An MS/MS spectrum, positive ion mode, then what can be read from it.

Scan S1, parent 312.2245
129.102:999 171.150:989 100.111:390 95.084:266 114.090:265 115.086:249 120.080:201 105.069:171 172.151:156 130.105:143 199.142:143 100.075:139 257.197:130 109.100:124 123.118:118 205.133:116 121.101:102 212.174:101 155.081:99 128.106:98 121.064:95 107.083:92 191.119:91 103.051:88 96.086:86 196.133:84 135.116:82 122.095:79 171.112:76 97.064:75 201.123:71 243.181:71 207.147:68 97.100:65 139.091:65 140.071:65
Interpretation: Tentative formulas, best first: C16H30N3O3+, score 0.11. Fragments with one fitting formula: 171.150 C9H19N2O+, 115.086 C5H11N2O+, 100.111 C6H14N+, 97.100 C7H13+. Eluted at 7.1 min.

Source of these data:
Species: Photorhabdus or Xenorhabdus
Instrument: impact
Preparation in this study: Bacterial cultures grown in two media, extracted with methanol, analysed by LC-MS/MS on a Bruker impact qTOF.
Run details: extract: methanol; method: Bruker impact qTOF LC-MS/MS; material: bacterial culture extract
Study: PhotoXeno Thai screen
Keywords: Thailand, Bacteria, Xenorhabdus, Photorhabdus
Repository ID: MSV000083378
